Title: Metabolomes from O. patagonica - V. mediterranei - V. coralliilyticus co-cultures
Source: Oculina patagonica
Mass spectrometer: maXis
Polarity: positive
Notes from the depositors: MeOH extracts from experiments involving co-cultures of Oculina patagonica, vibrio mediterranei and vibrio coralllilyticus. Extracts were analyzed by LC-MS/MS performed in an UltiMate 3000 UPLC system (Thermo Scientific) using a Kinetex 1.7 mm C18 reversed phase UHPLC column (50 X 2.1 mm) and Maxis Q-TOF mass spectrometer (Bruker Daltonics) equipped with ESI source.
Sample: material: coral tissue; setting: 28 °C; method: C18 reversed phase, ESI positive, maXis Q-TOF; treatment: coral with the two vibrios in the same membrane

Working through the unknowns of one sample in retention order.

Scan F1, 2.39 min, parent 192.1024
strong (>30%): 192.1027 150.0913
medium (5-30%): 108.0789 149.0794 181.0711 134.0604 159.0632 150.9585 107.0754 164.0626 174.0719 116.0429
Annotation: Composition C11H14NO2+; not identified further. A better scan would help confirm this. Estimated probability 0.93.
Assigned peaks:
  134.0604 C8H8NO+ loss of C3H6O
  150.0913 C9H12NO+ loss of C2H2O
  192.1027 C11H14NO2+ precursor

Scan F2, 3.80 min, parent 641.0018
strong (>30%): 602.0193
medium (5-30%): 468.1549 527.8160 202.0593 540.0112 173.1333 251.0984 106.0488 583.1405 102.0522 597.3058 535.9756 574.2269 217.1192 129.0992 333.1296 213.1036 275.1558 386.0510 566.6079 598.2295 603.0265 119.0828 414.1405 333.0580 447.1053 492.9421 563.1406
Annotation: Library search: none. No confident formula. Small ions: 173.1333 C13H17+, 106.0488 C3H8NO3+.

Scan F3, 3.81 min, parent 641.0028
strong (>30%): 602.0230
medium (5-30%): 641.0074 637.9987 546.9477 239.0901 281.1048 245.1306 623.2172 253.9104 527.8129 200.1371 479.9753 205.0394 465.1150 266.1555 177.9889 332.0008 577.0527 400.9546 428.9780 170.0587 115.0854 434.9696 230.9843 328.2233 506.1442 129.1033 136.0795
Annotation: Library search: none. No confident formula. Small ions: 129.1033 C6H13N2O+, 115.0854 C5H11N2O+.

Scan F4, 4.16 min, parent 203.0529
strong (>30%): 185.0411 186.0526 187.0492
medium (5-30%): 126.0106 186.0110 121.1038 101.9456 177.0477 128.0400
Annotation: Composition C12H11OS+; not identified further. A better scan would help confirm this. Much of the strong signal is not assigned to this ion.

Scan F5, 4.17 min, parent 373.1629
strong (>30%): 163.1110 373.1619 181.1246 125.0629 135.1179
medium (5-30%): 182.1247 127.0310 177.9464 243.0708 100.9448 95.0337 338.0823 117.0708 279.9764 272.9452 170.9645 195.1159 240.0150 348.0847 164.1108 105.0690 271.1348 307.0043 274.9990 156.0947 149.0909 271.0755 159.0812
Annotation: Tentative composition C19H26NaO6+. A better scan would help confirm this. Much of the strong signal is not assigned to this ion.

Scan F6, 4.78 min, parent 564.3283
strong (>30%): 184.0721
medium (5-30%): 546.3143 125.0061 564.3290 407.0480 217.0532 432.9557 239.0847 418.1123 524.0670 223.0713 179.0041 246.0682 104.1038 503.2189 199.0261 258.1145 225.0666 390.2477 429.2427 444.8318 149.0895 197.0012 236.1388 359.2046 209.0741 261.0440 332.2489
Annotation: Tentative composition C27H51NO9P+. Class: Glycerophospholipids. Estimated probability 0.59.
Assigned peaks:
  184.0721 C5H15NO4P+
  197.0012 C8H6O4P+
  223.0713 C8H16O5P+
  225.0666 C11H14O3P+
  258.1145 C15H16NO3+
  429.2427 C22H38O6P+ loss of C5H13NO3
  564.3290 C27H51NO9P+ precursor

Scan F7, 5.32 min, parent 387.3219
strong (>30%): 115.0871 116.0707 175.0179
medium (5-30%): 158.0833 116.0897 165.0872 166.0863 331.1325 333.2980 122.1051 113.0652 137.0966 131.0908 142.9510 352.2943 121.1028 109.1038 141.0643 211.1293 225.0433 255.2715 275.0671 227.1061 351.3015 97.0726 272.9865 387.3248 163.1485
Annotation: Tentative composition C21H43N2O4+.

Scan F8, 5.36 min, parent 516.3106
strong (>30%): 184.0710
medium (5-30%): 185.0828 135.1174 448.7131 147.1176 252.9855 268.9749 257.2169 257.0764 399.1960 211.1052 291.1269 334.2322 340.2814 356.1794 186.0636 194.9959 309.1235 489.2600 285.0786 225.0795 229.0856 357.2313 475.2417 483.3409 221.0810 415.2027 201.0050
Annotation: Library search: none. No confident formula. Mass differences fit C6H8O6 to 340.2814. Small ions: 147.1176 C11H15+, 135.1174 C10H15+.
